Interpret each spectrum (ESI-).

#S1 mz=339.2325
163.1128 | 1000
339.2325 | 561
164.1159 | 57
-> Likely 2,2`-Methylenebis(6-tert-butyl-p-cresol), Cc1cc(Cc2cc(C)cc(C(C)(C)C)c2O)c(O)c(C(C)(C)C)c1 (C23H32O2, [M-H]-). Class: Benzene and substituted derivatives. CE 27.5.
Fragment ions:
m/z 163.1128 C11H15O- from *c1cc(C)cc(C(C)(C)C)c1O
m/z 339.2325 C23H31O2- (precursor)
Ranked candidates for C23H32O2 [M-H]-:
2,2`-Methylenebis(6-tert-butyl-p-cresol), Cc1cc(Cc2cc(C)cc(C(C)(C)C)c2O)c(O)c(C(C)(C)C)c1 0.88
other 0.12

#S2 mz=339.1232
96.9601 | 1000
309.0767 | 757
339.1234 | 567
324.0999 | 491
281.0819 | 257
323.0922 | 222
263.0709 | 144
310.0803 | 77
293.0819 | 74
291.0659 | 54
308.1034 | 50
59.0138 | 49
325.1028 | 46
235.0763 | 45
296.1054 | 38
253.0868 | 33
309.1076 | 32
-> Ion C20H19O5-, likely [M-H]- of C20H20O5; structure open. CE 27.5.
Fragment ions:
m/z 59.0138 C2H3O2-
m/z 235.0763 C16H11O2- (loss of C4H8O3)
m/z 263.0709 C17H11O3- (loss of C3H8O2)
m/z 281.0819 C17H13O4- (loss of C3H6O)
m/z 291.0659 C18H11O4- (loss of C2H8O)
m/z 293.0819 C18H13O4- (loss of C2H6O)
m/z 309.0767 C18H13O5- (loss of C2H6)
m/z 323.0922 C19H15O5- (loss of CH4)
m/z 324.0999 C19H16O5-•
m/z 339.1234 C20H19O5- (precursor)

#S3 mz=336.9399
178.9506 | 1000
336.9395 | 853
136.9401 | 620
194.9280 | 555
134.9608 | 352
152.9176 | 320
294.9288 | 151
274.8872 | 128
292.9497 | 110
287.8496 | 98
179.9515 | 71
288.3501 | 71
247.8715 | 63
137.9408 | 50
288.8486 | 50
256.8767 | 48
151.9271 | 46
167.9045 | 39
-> Reads as inorganic or metal-containing ion. CE 27.5.

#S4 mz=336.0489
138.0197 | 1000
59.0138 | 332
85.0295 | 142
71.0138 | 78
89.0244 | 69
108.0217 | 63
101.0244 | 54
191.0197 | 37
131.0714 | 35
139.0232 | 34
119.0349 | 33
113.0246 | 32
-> Candidate ion formulas, none certain: C11H15NO9P- 0.84. If right, neutral C11H16NO9P, [M-H]-. Under C11H15NO9P-: fragment formulas: 138.0197 C6H4NO3-, 101.0244 C4H5O3-, 89.0244 C3H5O3-, 85.0295 C4H5O2-, 71.0138 C3H3O2-, 59.0138 C2H3O2-. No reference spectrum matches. CE 27.5.

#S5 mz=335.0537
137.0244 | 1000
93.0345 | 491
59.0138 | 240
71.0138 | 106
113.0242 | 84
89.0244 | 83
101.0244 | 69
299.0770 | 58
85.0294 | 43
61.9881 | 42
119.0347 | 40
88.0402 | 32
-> Tentative composition C13H16ClO8-. CE 27.5.
Fragment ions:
m/z 59.0138 C2H3O2-
m/z 71.0138 C3H3O2-
m/z 85.0294 C4H5O2-
m/z 89.0244 C3H5O3-
m/z 93.0345 C6H5O-
m/z 101.0244 C4H5O3-
m/z 113.0242 C5H5O3-
m/z 119.0347 C4H7O4-
m/z 137.0244 C7H5O3- (loss of C6H11ClO5)
m/z 299.0770 C13H15O8- (loss of HCl)

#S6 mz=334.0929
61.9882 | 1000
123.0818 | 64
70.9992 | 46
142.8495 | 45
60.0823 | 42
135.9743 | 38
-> Tentative composition C16H16NO7-. CE 27.5.
Fragment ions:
m/z 123.0818 C8H11O-

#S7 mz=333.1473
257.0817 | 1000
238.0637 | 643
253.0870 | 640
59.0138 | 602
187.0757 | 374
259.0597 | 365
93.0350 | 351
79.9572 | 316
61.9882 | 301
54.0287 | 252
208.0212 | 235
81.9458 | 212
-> Low-mass fragments fit 93.0350 C6H5O-, 59.0138 C2H3O2-. Often a marker: 93.0350 (phenolate); isomers are possible. Formula: undetermined. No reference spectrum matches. CE 27.5.

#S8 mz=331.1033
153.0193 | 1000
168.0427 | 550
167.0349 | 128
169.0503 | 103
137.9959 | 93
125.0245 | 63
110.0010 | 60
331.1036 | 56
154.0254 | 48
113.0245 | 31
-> Tentatively Koaburaside, COc1cc(OC2OC(CO)C(O)C(O)C2O)cc(OC)c1O or a related isomer (C14H20O9, [M-H]-). CE 27.5.
Fragment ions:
m/z 125.0245 C6H5O3-
m/z 153.0193 C7H5O4- (loss of C7H14O5)
m/z 167.0349 C8H7O4- (loss of C6H12O5)
m/z 168.0427 C8H8O4-•
m/z 169.0503 C8H9O4- (loss of C6H10O5)
m/z 331.1036 C14H19O9- (precursor)
Ranked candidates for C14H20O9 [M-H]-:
Koaburaside, COc1cc(OC2OC(CO)C(O)C(O)C2O)cc(OC)c1O 0.41
Leonuriside A, COc1cc(O)cc(OC)c1OC1OC(CO)C(O)C(O)C1O 0.07
other 0.52

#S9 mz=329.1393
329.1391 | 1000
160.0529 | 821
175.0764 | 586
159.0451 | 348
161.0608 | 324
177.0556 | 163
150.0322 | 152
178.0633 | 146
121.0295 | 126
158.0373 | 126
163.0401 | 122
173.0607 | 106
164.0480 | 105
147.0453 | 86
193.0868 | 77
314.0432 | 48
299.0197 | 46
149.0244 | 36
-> Tentatively Imperanene, COc1cc(C=CC(CO)Cc2ccc(O)c(OC)c2)ccc1O or a related isomer (C19H22O5, [M-H]-). CE 27.5.
Fragment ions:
m/z 121.0295 C7H5O2-
m/z 147.0453 C9H7O2- (loss of C10H14O3)
m/z 149.0244 C8H5O3- (loss of C11H16O2)
m/z 150.0322 C8H6O3-•
m/z 158.0373 C10H6O2-•
m/z 159.0451 C10H7O2- (loss of C9H14O3)
m/z 160.0529 C10H8O2-•
m/z 161.0608 C10H9O2- (loss of C9H12O3)
m/z 163.0401 C9H7O3- (loss of C10H14O2)
m/z 164.0480 C9H8O3-•
m/z 173.0607 C11H9O2- (loss of C8H12O3)
m/z 175.0764 C11H11O2- (loss of C8H10O3)
m/z 177.0556 C10H9O3- (loss of C9H12O2)
m/z 178.0633 C10H10O3-•
m/z 193.0868 C11H13O3- (loss of C8H8O2)
m/z 329.1391 C19H21O5- (precursor)
Ranked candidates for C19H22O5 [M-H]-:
Imperanene, COc1cc(C=CC(CO)Cc2ccc(O)c(OC)c2)ccc1O 0.35
other 0.65

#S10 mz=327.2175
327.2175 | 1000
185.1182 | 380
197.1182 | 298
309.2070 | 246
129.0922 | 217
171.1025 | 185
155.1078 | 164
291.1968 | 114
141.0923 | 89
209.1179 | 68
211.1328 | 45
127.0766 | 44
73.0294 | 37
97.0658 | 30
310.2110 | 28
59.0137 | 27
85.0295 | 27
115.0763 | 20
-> Tentatively the lipid FA 18:2;O3 (C18H32O5, [M-H]-). CE 27.5.
Fragment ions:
m/z 59.0137 C2H3O2-
m/z 73.0294 C3H5O2-
m/z 85.0295 C4H5O2-
m/z 97.0658 C6H9O-
m/z 115.0763 C6H11O2-
m/z 127.0766 C7H11O2-
m/z 129.0922 C7H13O2- (loss of C11H18O3)
m/z 141.0923 C8H13O2- (loss of C10H18O3)
m/z 155.1078 C9H15O2- (loss of C9H16O3)
m/z 171.1025 C9H15O3- (loss of C9H16O2)
m/z 185.1182 C10H17O3- (loss of C8H14O2)
m/z 197.1182 C11H17O3- (loss of C7H14O2)
m/z 209.1179 C12H17O3- (loss of C6H14O2)
m/z 291.1968 C18H27O3- (loss of 2 H2O)
m/z 309.2070 C18H29O4- (loss of H2O)
m/z 327.2175 C18H31O5- (precursor)

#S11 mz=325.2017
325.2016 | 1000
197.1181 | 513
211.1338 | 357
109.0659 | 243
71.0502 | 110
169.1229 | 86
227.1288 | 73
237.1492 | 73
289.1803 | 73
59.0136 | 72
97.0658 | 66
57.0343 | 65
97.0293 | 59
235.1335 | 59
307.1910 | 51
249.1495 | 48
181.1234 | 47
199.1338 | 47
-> Tentatively the lipid FA 18:3;O3 (C18H30O5, [M-H]-). CE 27.5.
Fragment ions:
m/z 57.0343 C3H5O-
m/z 59.0136 C2H3O2-
m/z 71.0502 C4H7O-
m/z 97.0293 C5H5O2-
m/z 97.0658 C6H9O-
m/z 109.0659 C7H9O-
m/z 169.1229 C10H17O2- (loss of C8H12O3)
m/z 181.1234 C11H17O2- (loss of C7H12O3)
m/z 197.1181 C11H17O3- (loss of C7H12O2)
m/z 199.1338 C11H19O3- (loss of C7H10O2)
m/z 211.1338 C12H19O3- (loss of C6H10O2)
m/z 227.1288 C12H19O4- (loss of C6H10O)
m/z 235.1335 C14H19O3- (loss of C4H10O2)
m/z 237.1492 C14H21O3- (loss of C4H8O2)
m/z 249.1495 C15H21O3- (loss of C3H8O2)
m/z 307.1910 C18H27O4- (loss of H2O)
m/z 325.2016 C18H29O5- (precursor)

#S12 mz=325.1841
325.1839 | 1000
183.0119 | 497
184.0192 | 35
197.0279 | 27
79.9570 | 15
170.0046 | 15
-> Tentatively 4-dodecan-6-ylbenzenesulfonic acid, CCCCCCC(CCCCC)c1ccc(S(=O)(=O)O)cc1 or a related isomer (C18H30O3S, [M-H]-). Class: Benzene and substituted derivatives. CE 27.5.
Fragment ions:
m/z 183.0119 C8H7O3S- (loss of C10H22)
m/z 197.0279 C9H9O3S- (loss of C9H20)
m/z 325.1839 C18H29O3S- (precursor)
Ranked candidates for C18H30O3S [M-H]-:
4-dodecan-3-ylbenzenesulfonic acid, CCCCCCCCCC(CC)c1ccc(S(=O)(=O)O)cc1 0.30
4-dodecan-2-ylbenzenesulfonic acid, CCCCCCCCCCC(C)c1ccc(S(=O)(=O)O)cc1 0.09
4-dodecan-6-ylbenzenesulfonic acid, CCCCCCC(CCCCC)c1ccc(S(=O)(=O)O)cc1 0.03
4-(4,6,8-trimethylnonan-3-yl)benzenesulfonic acid, CCC(c1ccc(S(=O)(=O)O)cc1)C(C)CC(C)CC(C)C 0.03
other 0.55

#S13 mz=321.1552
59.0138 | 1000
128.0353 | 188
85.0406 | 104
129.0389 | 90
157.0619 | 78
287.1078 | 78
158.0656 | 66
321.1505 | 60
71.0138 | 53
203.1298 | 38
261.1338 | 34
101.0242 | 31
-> Ion C14H25O8-, likely [M-H]- of C14H26O8; structure open. CE 27.5.
Fragment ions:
m/z 59.0138 C2H3O2-
m/z 71.0138 C3H3O2-

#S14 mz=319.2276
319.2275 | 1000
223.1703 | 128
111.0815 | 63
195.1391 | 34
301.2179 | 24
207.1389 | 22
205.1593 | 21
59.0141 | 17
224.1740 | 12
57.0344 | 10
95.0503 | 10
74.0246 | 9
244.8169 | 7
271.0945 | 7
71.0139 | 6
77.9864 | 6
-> Probably FA 20:4;O, C20H32O3, as [M-H]-. CE 27.5.
Fragment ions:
m/z 57.0344 C3H5O-
m/z 59.0141 C2H3O2-
m/z 71.0139 C3H3O2-
m/z 95.0503 C6H7O-
m/z 111.0815 C7H11O-
m/z 195.1391 C12H19O2- (loss of C8H12O)
m/z 205.1593 C14H21O- (loss of C6H10O2)
m/z 207.1389 C13H19O2- (loss of C7H12O)
m/z 223.1703 C14H23O2- (loss of C6H8O)
m/z 301.2179 C20H29O2- (loss of H2O)
m/z 319.2275 C20H31O3- (precursor)

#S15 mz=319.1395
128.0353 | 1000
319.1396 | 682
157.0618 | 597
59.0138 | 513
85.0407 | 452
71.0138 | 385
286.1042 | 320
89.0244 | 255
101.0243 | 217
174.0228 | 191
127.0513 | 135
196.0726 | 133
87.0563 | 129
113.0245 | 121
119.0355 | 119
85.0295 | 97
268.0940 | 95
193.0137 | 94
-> Ion C14H23O8-, likely [M-H]- of C14H24O8; structure open. CE 27.5.

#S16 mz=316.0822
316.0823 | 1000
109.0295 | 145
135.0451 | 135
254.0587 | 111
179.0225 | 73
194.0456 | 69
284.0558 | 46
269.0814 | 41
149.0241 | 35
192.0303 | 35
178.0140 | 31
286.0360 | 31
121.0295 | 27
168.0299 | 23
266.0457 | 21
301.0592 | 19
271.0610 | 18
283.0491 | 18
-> Ion C16H14NO6-, likely [M-H]- of C16H15NO6; structure open. CE 27.5.
Fragment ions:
m/z 109.0295 C6H5O2-
m/z 121.0295 C7H5O2- (loss of C9H9NO4)
m/z 135.0451 C8H7O2- (loss of C8H7NO4)
m/z 149.0241 C8H5O3- (loss of C8H9NO3)
m/z 168.0299 C7H6NO4- (loss of C9H8O2)
m/z 179.0225 C8H5NO4-•
m/z 192.0303 C9H6NO4- (loss of C7H8O2)
m/z 194.0456 C9H8NO4- (loss of C7H6O2)
m/z 254.0587 C15H10O4-•
m/z 266.0457 C15H8NO4- (loss of CH6O2)
m/z 271.0610 C15H11O5- (loss of CH3NO)
m/z 283.0491 C15H9NO5-•
m/z 286.0360 C14H8NO6- (loss of C2H6)
m/z 301.0592 C15H11NO6-•
m/z 316.0823 C16H14NO6- (precursor)

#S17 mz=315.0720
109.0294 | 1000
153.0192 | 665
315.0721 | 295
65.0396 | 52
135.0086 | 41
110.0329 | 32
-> Tentatively 2,3-dihydroxybenzoic acid 3-O-glucoside, O=C(O)c1cccc(OC2OC(CO)C(O)C(O)C2O)c1O or a related isomer (C13H16O9, [M-H]-). Class: Organooxygen compounds. CE 27.5.
Fragment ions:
m/z 65.0396 C5H5-
m/z 109.0294 C6H5O2-
m/z 153.0192 C7H5O4- (loss of C6H10O5)
m/z 315.0721 C13H15O9- (precursor)
Ranked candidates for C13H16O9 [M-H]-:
2,3-dihydroxybenzoic acid 3-O-glucoside, O=C(O)c1cccc(OC2OC(CO)C(O)C(O)C2O)c1O 0.18
Protocatechuic acid 3-glucoside, O=C(O)c1ccc(O)c(OC2OC(CO)C(O)C(O)C2O)c1 0.09
Protocatechuic acid 4-O-beta-glucoside, O=C(O)c1ccc(OC2OC(CO)C(O)C(O)C2O)c(O)c1 0.06
other 0.67

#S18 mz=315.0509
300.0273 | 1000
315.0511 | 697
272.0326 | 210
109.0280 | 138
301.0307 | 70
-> [M-H]- of C16H12O7; probably Isorhamnetin, COc1cc(-c2oc3cc(O)cc(O)c3c(=O)c2O)ccc1O or a near isomer. CE 27.5.
Fragment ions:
m/z 272.0326 C14H8O6-•
m/z 300.0273 C15H8O7-•
m/z 315.0511 C16H11O7- (precursor)
Ranked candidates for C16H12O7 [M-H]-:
Isorhamnetin, COc1cc(-c2oc3cc(O)cc(O)c3c(=O)c2O)ccc1O 0.35
Tamarixetin, COc1ccc(-c2oc3cc(O)cc(O)c3c(=O)c2O)cc1O 0.14
3-O-methylquercetin, COc1c(-c2ccc(O)c(O)c2)oc2cc(O)cc(O)c2c1=O 0.03
other 0.48

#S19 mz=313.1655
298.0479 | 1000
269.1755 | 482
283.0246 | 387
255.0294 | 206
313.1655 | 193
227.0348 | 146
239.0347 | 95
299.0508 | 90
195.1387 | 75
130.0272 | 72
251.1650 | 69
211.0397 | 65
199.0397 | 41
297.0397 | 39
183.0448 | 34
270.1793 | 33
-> Tentative composition C16H25O6-. Some main peaks are unassigned, so the spectrum may be mixed. CE 27.5.

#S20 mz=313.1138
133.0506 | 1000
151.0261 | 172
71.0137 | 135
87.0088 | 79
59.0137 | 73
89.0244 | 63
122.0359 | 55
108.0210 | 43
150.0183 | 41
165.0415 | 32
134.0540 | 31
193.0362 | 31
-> Tentative composition C11H21O10-. CE 27.5.
Fragment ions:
m/z 59.0137 C2H3O2-
m/z 71.0137 C3H3O2-
m/z 87.0088 C3H3O3-
m/z 89.0244 C3H5O3-
m/z 133.0506 C5H9O4- (loss of C6H12O6)

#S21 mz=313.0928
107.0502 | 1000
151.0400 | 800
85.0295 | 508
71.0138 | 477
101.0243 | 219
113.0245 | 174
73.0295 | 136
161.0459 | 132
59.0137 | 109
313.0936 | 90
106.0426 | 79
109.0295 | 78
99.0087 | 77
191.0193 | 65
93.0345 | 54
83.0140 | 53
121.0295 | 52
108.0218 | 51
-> Tentatively O=C(O)Cc1ccc(OC2OC(CO)C(O)C(O)C2O)cc1 or a related isomer (C14H18O8, [M-H]-). CE 27.5.
Fragment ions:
m/z 59.0137 C2H3O2-
m/z 71.0138 C3H3O2-
m/z 73.0295 C3H5O2-
m/z 83.0140 C4H3O2-
m/z 85.0295 C4H5O2-
m/z 93.0345 C6H5O-
m/z 99.0087 C4H3O3-
m/z 101.0243 C4H5O3-
m/z 107.0502 C7H7O-
m/z 109.0295 C6H5O2-
m/z 113.0245 C5H5O3-
m/z 121.0295 C7H5O2- (loss of C7H12O6)
m/z 151.0400 C8H7O3- (loss of C6H10O5)
m/z 161.0459 C6H9O5- (loss of C8H8O3)
m/z 191.0193 C6H7O7- (loss of C8H10O)
m/z 313.0936 C14H17O8- (precursor)
Ranked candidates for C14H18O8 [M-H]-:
O=C(O)Cc1ccc(OC2OC(CO)C(O)C(O)C2O)cc1 0.26
other 0.74

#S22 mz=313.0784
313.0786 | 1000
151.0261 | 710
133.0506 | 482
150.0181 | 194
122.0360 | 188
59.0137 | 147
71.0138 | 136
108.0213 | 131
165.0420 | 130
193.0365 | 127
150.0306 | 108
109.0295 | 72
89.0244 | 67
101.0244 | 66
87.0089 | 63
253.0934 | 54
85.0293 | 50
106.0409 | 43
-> Neutral losses: C6H10O5 to 151.0261. Low-mass fragments fit 165.0420 C6H5N4O2-, 150.0306 C6H4N3O2-, 122.0360 C5H4N3O-, 109.0295 C6H5O2-, 106.0409 C5H4N3-, 101.0244 C4H5O3-, 89.0244 C3H5O3-, 87.0089 C3H3O3-, 85.0293 C4H5O2-, 71.0138 C3H3O2-, 59.0137 C2H3O2-. Candidate ion formulas, none certain: C11H21O6S2- 0.40; C11H13N4O7- 0.18. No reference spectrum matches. CE 27.5.

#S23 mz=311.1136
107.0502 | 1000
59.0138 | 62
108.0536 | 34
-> Ion C15H19O7-, likely [M-H]- of C15H20O7; structure open. CE 27.5.
Fragment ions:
m/z 59.0138 C2H3O2-
m/z 107.0502 C7H7O-

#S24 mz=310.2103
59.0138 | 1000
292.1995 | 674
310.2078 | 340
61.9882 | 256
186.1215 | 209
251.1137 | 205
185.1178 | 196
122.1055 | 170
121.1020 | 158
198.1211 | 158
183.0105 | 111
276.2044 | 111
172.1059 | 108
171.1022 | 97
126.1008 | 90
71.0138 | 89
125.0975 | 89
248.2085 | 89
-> Neutral losses: H2O to 292.1995. Low-mass fragments fit 125.0975 C8H13O-, 71.0138 C3H3O2-, 59.0138 C2H3O2-. Formula: undetermined. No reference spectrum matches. CE 27.5.

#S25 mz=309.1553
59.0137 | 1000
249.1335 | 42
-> Ion C13H25O8-, likely [M+CH3COO]- of C11H22O6; structure open. CE 27.5.
Fragment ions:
m/z 59.0137 C2H3O2-

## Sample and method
Study organism: Robinia pseudoacacia
MS platform: Q Exactive
Study: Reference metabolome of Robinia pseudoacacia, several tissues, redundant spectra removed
